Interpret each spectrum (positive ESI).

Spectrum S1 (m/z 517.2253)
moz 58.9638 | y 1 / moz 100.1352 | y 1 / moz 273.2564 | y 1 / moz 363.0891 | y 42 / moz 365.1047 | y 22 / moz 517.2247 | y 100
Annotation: Best ion formula, uncertain: C22H38NaO12+. Confidence 0.90. RT 240 s.
Peak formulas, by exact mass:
363.0891 C12H20NaO11+
365.1047 C12H22NaO11+
517.2247 C22H38NaO12+ precursor

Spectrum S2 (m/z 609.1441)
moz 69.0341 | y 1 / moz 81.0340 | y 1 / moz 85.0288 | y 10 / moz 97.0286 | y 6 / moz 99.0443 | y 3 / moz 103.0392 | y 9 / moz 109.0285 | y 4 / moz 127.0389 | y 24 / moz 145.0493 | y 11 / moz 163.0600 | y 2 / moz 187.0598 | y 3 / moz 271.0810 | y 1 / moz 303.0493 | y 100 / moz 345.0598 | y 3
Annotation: [M+H]+ of C27H28O16; a weak lead is CC(O)(CC(=O)O)CC(=O)OCC1OC(Oc2c(-c3ccc(O)c(O)c3)oc3cc(O)cc(O)c3c2=O)C(O)C(O)C1O or something close to it. Confidence 0.52. RT 277 s.
Chance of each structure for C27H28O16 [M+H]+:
CC(O)(CC(=O)O)CC(=O)OCC1OC(Oc2c(-c3ccc(O)c(O)c3)oc3cc(O)cc(O)c3c2=O)C(O)C(O)C1O: 34%
other: 66%
Peak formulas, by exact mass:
85.0288 C4H5O2+
97.0286 C5H5O2+
103.0392 C4H7O3+
127.0389 C6H7O3+
145.0493 C6H9O4+
303.0493 C15H11O7+

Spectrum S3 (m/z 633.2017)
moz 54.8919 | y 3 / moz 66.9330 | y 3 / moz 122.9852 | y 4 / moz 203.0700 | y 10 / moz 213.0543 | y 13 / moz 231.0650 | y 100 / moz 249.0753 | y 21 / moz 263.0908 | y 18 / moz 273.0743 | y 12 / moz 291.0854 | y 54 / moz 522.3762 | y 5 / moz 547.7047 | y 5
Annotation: Best ion formula, uncertain: C27H37O17+. Confidence 0.75. RT 224 s.
Peak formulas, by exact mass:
203.0700 C12H11O3+
213.0543 C13H9O3+
231.0650 C13H11O4+
249.0753 C13H13O5+
263.0908 C14H15O5+
291.0854 C15H15O6+

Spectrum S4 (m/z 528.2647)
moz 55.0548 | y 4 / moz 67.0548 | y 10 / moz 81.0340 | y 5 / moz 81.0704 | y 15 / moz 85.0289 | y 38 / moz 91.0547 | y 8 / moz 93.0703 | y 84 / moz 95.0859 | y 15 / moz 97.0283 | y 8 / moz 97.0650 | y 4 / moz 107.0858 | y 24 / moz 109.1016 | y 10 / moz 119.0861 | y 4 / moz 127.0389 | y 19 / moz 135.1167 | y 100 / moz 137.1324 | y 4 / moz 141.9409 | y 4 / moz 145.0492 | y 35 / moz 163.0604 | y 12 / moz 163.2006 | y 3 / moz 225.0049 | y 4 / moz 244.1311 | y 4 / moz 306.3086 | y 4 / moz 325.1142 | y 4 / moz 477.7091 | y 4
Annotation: Ion C22H42NO13+, likely [M+NH4]+ of C22H38O13; structure open. Confidence 0.80. RT 248 s.
Peak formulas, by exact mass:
55.0548 C4H7+
67.0548 C5H7+
81.0340 C5H5O+
81.0704 C6H9+
85.0289 C4H5O2+
91.0547 C7H7+
93.0703 C7H9+
95.0859 C7H11+
97.0283 C5H5O2+
97.0650 C6H9O+
107.0858 C8H11+
109.1016 C8H13+
127.0389 C6H7O3+
135.1167 C10H15+
145.0492 C6H9O4+
163.0604 C6H11O5+

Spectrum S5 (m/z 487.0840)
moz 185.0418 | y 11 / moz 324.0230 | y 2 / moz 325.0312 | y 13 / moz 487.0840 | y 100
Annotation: [M+Na]+ of C21H20O12; a weak lead is Hyperoside, O=c1c(OC2OC(CO)C(O)C(O)C2O)c(-c2ccc(O)c(O)c2)oc2cc(O)cc(O)c12 or something close to it. Likely class: Flavonoids. Confidence 0.65. RT 272 s.
Chance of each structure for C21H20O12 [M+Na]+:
Hyperoside, O=c1c(OC2OC(CO)C(O)C(O)C2O)c(-c2ccc(O)c(O)c2)oc2cc(O)cc(O)c12: 65%
Isoquercitroside, O=c1c(OC2OC(C(O)CO)C(O)C2O)c(-c2ccc(O)c(O)c2)oc2cc(O)cc(O)c12: 8%
other: 27%
Peak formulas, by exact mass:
185.0418 C6H10NaO5+
324.0230 C15H9NaO7+•
325.0312 C15H10NaO7+
487.0840 C21H20NaO12+ precursor

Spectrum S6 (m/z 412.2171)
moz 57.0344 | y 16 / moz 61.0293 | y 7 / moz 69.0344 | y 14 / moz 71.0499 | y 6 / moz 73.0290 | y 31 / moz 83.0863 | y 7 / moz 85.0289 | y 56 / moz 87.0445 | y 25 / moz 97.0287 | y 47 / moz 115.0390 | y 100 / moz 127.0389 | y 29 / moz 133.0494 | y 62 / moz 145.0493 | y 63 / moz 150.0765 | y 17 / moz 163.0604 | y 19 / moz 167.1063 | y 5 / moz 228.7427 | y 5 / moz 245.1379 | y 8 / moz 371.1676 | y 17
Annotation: [M+NH4]+ of C17H30O10; a weak lead is CC(C)=CCCOC1OC(COC2OCC(O)(CO)C2O)C(O)C(O)C1O or something close to it. Confidence 0.52. RT 255 s.
Peak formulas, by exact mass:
57.0344 C3H5O+
61.0293 C2H5O2+
69.0344 C4H5O+
71.0499 C4H7O+
73.0290 C3H5O2+
83.0863 C6H11+
85.0289 C4H5O2+
87.0445 C4H7O2+
97.0287 C5H5O2+
115.0390 C5H7O3+
127.0389 C6H7O3+
133.0494 C5H9O4+
145.0493 C6H9O4+
150.0765 C5H12NO4+
163.0604 C6H11O5+
167.1063 C10H15O2+
245.1379 C12H21O5+

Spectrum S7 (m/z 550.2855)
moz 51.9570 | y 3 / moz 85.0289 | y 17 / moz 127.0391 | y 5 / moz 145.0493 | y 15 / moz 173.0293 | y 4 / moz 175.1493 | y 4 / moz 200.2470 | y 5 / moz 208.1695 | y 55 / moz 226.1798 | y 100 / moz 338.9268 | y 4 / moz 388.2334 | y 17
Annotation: Best ion formula, uncertain: C25H44NO12+. Confidence 0.65. RT 260 s.
Peak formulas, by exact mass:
85.0289 C4H5O2+
127.0391 C6H7O3+
145.0493 C6H9O4+
175.1493 C13H19+
208.1695 C13H22NO+
226.1798 C13H24NO2+
388.2334 C19H34NO7+

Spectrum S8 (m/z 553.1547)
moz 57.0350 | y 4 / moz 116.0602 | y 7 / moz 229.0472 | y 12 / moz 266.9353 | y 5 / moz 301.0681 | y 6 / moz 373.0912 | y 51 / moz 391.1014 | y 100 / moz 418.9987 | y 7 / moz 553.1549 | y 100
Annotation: Best ion formula, uncertain: C25H29O14+. Confidence 0.65. RT 112 s.
Peak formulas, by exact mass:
373.0912 C19H17O8+
391.1014 C19H19O9+
553.1549 C25H29O14+ precursor

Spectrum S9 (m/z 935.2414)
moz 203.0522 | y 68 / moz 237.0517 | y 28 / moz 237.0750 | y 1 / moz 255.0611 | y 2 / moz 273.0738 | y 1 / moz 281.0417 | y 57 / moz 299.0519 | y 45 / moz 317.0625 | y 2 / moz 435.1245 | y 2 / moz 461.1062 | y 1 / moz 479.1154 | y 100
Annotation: Best ion formula, uncertain: C40H48NaO24+. Confidence 0.65. RT 194 s.
Peak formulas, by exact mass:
203.0522 C6H12NaO6+
237.0517 C13H10NaO3+
281.0417 C14H10NaO5+
299.0519 C14H12NaO6+

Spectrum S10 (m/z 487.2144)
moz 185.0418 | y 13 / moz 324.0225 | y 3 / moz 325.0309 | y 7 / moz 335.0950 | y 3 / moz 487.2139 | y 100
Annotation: Best ion formula, uncertain: C21H36NaO11+. A better scan would help confirm this. Confidence 0.89. RT 271 s.
Chance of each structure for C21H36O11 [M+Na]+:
C=CC(C)(CCC=C(C)CO)OC1OC(COC2OCC(O)C(O)C2O)C(O)C(O)C1O: 11%
C=CC(C)(CCC=C(C)CO)OC1OC(COC2OCC(O)(CO)C2O)C(O)C(O)C1O: 3%
other: 86%
Peak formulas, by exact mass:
185.0418 C6H10NaO5+
335.0950 C11H20NaO10+
487.2139 C21H36NaO11+ precursor

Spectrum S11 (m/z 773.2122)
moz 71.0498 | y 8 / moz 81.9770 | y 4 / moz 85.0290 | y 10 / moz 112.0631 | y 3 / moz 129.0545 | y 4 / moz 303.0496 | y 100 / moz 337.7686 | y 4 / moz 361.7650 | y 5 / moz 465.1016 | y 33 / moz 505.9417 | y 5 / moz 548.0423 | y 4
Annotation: Ion C33H41O21+, likely [M+H]+ of C33H40O21; structure open. Confidence 0.99. RT 208 s.
Chance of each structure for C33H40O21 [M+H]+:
CC1OC(OC2C(Oc3c(-c4ccc(O)c(O)c4)oc4cc(OC5OC(CO)C(O)C(O)C5O)cc(O)c4c3=O)OC(CO)C(O)C2O)C(O)C(O)C1O: 8%
CC1OC(OCC2OC(Oc3c(-c4ccc(O)cc4)oc4cc(O)c(OC5OC(CO)C(O)C(O)C5O)c(O)c4c3=O)C(O)C(O)C2O)C(O)C(O)C1O: 4%
CC1OC(OCC2OC(Oc3cc(O)c4c(=O)c(OC5OC(CO)C(O)C(O)C5O)c(-c5ccc(O)c(O)c5)oc4c3)C(O)C(O)C2O)C(O)C(O)C1O: 3%
other: 85%
Peak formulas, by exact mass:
71.0498 C4H7O+
85.0290 C4H5O2+
303.0496 C15H11O7+
465.1016 C21H21O12+

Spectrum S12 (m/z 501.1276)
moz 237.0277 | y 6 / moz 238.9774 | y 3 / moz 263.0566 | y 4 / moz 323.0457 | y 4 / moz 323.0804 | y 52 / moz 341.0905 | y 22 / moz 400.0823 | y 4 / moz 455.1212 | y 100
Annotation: Precursor loses CH2O2 to 455.1212. Candidate ion formulas, none certain: C21H26ClN2O10+ (score 0.13, explains 100%). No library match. RT 252 s.

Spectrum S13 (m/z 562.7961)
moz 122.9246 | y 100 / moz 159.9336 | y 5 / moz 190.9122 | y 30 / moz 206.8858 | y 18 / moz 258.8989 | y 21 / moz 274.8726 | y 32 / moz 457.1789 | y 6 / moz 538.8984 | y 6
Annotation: Reads as inorganic or metal-containing ion. Confidence 0.80. RT 106 s.

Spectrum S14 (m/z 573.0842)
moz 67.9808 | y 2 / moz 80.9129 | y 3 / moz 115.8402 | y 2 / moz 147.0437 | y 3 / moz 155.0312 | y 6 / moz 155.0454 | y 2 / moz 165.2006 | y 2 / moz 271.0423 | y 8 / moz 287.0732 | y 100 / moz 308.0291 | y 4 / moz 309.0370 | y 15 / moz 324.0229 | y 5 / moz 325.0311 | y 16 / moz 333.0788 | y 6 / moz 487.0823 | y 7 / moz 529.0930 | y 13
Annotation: Composition C24H22NaO15+; not identified further. A better scan would help confirm this. RT 282 s.

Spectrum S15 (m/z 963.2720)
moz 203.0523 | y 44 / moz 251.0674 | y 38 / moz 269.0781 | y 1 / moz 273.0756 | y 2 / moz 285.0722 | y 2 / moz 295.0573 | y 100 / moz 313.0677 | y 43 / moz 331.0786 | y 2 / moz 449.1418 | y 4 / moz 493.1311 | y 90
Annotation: Best ion formula, uncertain: C42H52NaO24+. Confidence 0.73. RT 244 s.
Peak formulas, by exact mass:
203.0523 C6H12NaO6+
251.0674 C14H12NaO3+
295.0573 C15H12NaO5+
313.0677 C15H14NaO6+

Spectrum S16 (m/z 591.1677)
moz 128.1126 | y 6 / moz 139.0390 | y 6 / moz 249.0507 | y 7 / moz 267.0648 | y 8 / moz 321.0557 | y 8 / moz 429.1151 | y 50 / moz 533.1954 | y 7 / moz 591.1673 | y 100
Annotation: [M+Na]+ of C26H32O14; a weak lead is O=C(OCc1ccccc1)c1c(OC2OC(CO)C(O)C(O)C2O)cccc1OC1OC(CO)C(O)C(O)C1O or something close to it. Confidence 0.51. RT 215 s.
Chance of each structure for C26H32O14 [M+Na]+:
O=C(OCc1ccccc1)c1c(OC2OC(CO)C(O)C(O)C2O)cccc1OC1OC(CO)C(O)C(O)C1O: 12%
O=C(OCc1ccccc1)c1cccc(OC2OC(CO)C(O)C(O)C2O)c1OC1OC(CO)C(O)C(O)C1O: 11%
other: 77%
Peak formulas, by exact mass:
139.0390 C7H7O3+
267.0648 C16H11O4+
429.1151 C20H22NaO9+
591.1673 C26H32NaO14+ precursor

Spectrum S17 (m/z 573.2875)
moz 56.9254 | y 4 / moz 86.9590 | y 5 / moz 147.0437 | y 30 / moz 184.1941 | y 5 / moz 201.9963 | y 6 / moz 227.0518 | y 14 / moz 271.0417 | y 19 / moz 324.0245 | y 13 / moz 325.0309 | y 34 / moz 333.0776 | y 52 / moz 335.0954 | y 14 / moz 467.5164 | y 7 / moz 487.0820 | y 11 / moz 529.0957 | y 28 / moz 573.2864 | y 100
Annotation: Best ion formula, uncertain: C26H46NaO12+. A better scan would help confirm this. RT 280 s.

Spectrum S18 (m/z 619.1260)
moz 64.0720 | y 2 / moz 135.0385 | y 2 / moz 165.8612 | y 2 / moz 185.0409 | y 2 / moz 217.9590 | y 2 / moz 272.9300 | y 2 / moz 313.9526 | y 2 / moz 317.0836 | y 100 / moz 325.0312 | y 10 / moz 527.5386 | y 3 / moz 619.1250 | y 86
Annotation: [M+Na]+ of C26H28O16; a weak lead is Quercetin 3-sambubioside, O=c1c(OC2OC(CO)C(O)C(O)C2OC2OCC(O)C(O)C2O)c(-c2ccc(O)c(O)c2)oc2cc(O)cc(O)c12 or something close to it. Confidence 0.52. RT 256 s.
Chance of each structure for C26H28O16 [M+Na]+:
Quercetin 3-sambubioside, O=c1c(OC2OC(CO)C(O)C(O)C2OC2OCC(O)C(O)C2O)c(-c2ccc(O)c(O)c2)oc2cc(O)cc(O)c12: 29%
Quercetin-3-O-vicianoside, O=c1c(OC2OC(COC3OCC(O)C(O)C3O)C(O)C(O)C2O)c(-c2ccc(O)c(O)c2)oc2cc(O)cc(O)c12: 5%
other: 66%
Peak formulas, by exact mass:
317.0836 C11H18NaO9+
325.0312 C15H10NaO7+
619.1250 C26H28NaO16+ precursor

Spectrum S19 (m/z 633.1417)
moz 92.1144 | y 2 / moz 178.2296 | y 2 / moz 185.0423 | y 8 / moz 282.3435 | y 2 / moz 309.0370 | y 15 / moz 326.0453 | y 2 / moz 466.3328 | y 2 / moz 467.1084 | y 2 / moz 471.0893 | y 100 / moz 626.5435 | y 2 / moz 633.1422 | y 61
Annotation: [M+Na]+ of C27H30O16; probably kaempferol 3,7-di-O-glucoside, O=c1c(OC2OC(CO)C(O)C(O)C2O)c(-c2ccc(O)cc2)oc2cc(OC3OC(CO)C(O)C(O)C3O)cc(O)c12 or a near isomer. Confidence 0.76. RT 220 s.
Chance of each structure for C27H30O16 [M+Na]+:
kaempferol 3,7-di-O-glucoside, O=c1c(OC2OC(CO)C(O)C(O)C2O)c(-c2ccc(O)cc2)oc2cc(OC3OC(CO)C(O)C(O)C3O)cc(O)c12: 16%
Cyanidin-3,5-di-O-glucoside, [O-]c1cc(-c2[o+]c3cc(O)cc(OC4OC(CO)C(O)C(O)C4O)c3cc2OC2OC(CO)C(O)C(O)C2O)ccc1O: 10%
other: 74%
Peak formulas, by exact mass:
185.0423 C6H10NaO5+
309.0370 C15H10NaO6+
471.0893 C21H20NaO11+
633.1422 C27H30NaO16+ precursor

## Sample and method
Species: Asplenium musifolium
MS platform: Orbitrap Fusion
Setting: botanical garden, adult live plants
Material: flower
Title: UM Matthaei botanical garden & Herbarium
